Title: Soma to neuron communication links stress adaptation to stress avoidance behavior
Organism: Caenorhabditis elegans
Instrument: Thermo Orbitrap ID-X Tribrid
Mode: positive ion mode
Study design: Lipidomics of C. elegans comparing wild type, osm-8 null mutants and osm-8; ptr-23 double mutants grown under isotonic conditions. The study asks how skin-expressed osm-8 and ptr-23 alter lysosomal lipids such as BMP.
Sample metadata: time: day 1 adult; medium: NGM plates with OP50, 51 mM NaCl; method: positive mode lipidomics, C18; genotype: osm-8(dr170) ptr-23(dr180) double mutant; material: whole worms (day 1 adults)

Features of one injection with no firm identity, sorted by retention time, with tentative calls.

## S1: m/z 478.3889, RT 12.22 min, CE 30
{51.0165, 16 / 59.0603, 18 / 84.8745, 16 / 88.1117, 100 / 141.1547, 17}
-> Ion formula probably C29H52NO4+. Likely class: Steroids and steroid derivatives. The spectrum may be mixed.
Peak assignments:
  88.1117: C5H14N+

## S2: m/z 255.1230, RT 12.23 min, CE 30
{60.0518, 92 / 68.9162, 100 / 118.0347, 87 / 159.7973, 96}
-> Ion formula probably C13H19O5+. This scan alone may not settle the call. Some main peaks are unassigned, so the spectrum may be mixed. The spectrum may be mixed.

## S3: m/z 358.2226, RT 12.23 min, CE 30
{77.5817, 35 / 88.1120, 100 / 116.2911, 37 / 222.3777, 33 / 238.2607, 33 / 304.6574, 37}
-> Ion formula probably C18H32NO6+. This ion alone may not settle the call. Some main peaks are unassigned, so the spectrum may be mixed. The spectrum may be mixed.

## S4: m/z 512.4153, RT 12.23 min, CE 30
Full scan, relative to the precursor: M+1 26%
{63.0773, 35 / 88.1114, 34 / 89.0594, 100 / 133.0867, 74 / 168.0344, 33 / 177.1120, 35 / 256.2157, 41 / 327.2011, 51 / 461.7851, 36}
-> Ion formula probably C26H58NO8+. This scan alone may not settle the call.
Peak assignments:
  327.2011: C14H31O8+
  177.1120: C8H17O4+
  89.0594: C4H9O2+

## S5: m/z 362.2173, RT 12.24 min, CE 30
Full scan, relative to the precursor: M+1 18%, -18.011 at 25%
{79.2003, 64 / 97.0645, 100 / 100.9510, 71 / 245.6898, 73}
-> Ion formula probably C17H32NO7+. This scan alone may not settle the call. Some main peaks are unassigned, so the spectrum may be mixed.

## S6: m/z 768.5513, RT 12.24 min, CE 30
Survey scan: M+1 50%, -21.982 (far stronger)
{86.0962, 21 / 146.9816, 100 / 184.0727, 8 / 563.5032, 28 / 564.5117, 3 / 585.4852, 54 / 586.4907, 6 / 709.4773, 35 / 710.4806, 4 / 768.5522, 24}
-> Likely formula C41H80NO8P ([M+Na]+, ion C41H80NNaO8P+). Likely class: Glycerophospholipids.
Peak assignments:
  768.5522: C41H80NNaO8P+ precursor
  709.4773: C38H71NaO8P+
  563.5032: C36H67O4+
  146.9816: C2H5NaO4P+
  86.0962: C5H12N+

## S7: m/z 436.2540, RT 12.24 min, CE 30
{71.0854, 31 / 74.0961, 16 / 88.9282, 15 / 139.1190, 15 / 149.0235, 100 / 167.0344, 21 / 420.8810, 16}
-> Low-mass fragments fit 74.0961 C4H12N+, 71.0854 C5H11+. The spectrum may be mixed.

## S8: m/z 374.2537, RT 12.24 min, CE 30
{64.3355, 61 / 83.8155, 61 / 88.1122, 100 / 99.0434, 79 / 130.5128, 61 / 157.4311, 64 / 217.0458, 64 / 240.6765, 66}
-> Ion formula probably C19H36NO6+. Some main peaks are unassigned, so the spectrum may be mixed. The spectrum may be mixed.

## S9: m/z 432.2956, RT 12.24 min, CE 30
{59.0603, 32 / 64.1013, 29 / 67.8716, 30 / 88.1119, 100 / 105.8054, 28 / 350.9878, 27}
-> Ion formula probably C22H42NO7+. This scan alone may not settle the call. Some main peaks are unassigned, so the spectrum may be mixed. The spectrum may be mixed.

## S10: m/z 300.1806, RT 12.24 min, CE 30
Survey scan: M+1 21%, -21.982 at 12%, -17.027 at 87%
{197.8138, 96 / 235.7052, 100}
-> Ion formula probably C15H26NO5+. This ion alone may not settle the call. Some main peaks are unassigned, so the spectrum may be mixed.

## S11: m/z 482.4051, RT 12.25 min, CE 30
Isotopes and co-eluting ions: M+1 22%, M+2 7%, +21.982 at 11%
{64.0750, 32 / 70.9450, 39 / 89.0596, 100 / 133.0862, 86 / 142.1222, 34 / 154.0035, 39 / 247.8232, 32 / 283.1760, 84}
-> Composition C25H56NO7+; not identified further. This scan alone may not settle the call.

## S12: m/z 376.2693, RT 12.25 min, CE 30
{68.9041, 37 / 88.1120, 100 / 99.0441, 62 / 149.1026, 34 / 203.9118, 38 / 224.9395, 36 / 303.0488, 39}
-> Ion formula probably C19H38NO6+. This scan alone may not settle the call. The spectrum may be mixed.

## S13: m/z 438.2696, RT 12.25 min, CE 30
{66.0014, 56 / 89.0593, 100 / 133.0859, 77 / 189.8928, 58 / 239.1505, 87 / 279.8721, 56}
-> Ion formula probably C20H40NO9+. This spectrum alone may not be enough to confirm it. The spectrum may be mixed.
Peak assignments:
  239.1505: C13H21NO3+•
  133.0859: C6H13O3+
  89.0593: C4H9O2+

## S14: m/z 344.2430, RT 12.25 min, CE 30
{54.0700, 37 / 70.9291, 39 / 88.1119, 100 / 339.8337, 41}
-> Ion formula probably C18H34NO5+. Some main peaks are unassigned, so the spectrum may be mixed. The spectrum may be mixed.

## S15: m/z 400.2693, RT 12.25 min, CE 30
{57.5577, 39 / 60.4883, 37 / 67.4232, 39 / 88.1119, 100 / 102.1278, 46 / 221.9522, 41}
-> Ion formula probably C21H38NO6+. This ion alone may not settle the call. Some main peaks are unassigned, so the spectrum may be mixed. The spectrum may be mixed.

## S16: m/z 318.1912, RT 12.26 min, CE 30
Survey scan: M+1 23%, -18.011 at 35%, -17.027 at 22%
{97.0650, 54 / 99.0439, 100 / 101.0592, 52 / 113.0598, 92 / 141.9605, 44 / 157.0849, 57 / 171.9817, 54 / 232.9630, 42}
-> Ion formula probably C15H28NO6+.
Peak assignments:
  157.0849: C8H13O3+
  113.0598: C6H9O2+
  101.0592: C5H9O2+
  99.0439: C5H7O2+
  97.0650: C6H9O+

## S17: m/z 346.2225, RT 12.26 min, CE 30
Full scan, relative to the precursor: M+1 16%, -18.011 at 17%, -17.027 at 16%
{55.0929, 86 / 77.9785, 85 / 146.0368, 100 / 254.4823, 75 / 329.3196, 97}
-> Ion formula probably C17H32NO6+. This scan alone may not settle the call. Some main peaks are unassigned, so the spectrum may be mixed.

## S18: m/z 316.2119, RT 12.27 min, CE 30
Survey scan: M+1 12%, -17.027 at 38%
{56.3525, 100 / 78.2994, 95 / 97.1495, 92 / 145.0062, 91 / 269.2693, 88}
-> Ion formula probably C16H30NO5+. This scan alone may not settle the call. Some main peaks are unassigned, so the spectrum may be mixed.

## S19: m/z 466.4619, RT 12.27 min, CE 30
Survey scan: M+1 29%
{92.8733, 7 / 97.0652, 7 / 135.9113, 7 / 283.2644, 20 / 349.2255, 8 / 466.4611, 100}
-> Ion formula probably C30H60NO2+. This scan alone may not settle the call.

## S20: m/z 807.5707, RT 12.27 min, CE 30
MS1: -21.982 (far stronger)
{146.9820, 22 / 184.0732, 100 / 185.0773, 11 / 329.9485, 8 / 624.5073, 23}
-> Likely the lipid PC 38:6 (C46H80NO8P, [M+H]+). The selected precursor is its M+1 isotope peak.

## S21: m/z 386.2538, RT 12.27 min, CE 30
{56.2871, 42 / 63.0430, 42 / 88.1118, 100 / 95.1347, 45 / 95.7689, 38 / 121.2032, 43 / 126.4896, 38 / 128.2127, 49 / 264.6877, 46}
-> Ion formula probably C20H36NO6+. This scan alone may not settle the call. Some main peaks are unassigned, so the spectrum may be mixed. The spectrum may be mixed.

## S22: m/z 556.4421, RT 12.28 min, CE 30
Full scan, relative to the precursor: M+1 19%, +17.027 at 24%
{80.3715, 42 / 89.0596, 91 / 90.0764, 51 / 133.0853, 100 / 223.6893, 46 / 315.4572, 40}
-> Ion formula probably C28H62NO9+.
Candidates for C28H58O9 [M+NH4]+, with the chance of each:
  Octaethylene glycol monododecyl ether, CCCCCCCCCCCCOCCOCCOCCOCCOCCOCCOCCOCCO 0.41
  not listed 0.59
Peak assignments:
  133.0853: C6H13O3+
  89.0596: C4H9O2+

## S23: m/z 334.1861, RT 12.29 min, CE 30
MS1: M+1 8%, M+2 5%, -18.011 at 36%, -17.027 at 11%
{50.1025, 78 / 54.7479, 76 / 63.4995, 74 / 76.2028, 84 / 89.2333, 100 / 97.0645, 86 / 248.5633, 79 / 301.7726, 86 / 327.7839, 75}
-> Ion formula probably C15H28NO7+. This scan alone may not settle the call. Some main peaks are unassigned, so the spectrum may be mixed.

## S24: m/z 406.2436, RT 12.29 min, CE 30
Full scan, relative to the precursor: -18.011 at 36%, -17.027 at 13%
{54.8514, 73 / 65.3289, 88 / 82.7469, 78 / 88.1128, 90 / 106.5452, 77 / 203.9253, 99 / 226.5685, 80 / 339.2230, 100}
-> Ion formula probably C19H36NO8+. This scan alone may not settle the call. Some main peaks are unassigned, so the spectrum may be mixed.

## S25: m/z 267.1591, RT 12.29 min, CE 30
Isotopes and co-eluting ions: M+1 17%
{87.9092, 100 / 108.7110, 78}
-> Composition C15H23O4+; not identified further. This scan alone may not settle the call. Some main peaks are unassigned, so the spectrum may be mixed.

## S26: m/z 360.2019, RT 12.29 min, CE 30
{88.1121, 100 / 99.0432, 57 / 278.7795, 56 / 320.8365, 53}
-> Ion formula probably C17H30NO7+. This ion alone may not settle the call. The spectrum may be mixed.
Peak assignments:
  99.0432: C5H7O2+
  88.1121: C5H14N+

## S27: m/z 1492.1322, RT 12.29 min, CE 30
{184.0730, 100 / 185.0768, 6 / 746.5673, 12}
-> Likely the lipid PC 33:1 (C41H80NO8P, [2M+H]+). This ion alone may not settle the call.
Peak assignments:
  184.0730: C5H15NO4P+

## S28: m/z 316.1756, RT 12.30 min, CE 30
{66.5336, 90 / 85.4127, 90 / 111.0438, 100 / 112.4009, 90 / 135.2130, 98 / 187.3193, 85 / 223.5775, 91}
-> Ion formula probably C15H26NO6+. This ion alone may not settle the call. Some main peaks are unassigned, so the spectrum may be mixed. The spectrum may be mixed.

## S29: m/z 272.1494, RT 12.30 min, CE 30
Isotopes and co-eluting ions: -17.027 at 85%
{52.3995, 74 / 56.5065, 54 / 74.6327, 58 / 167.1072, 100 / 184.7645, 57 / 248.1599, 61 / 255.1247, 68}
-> Composition C13H22NO5+; not identified further. This scan alone may not settle the call. Some main peaks are unassigned, so the spectrum may be mixed.
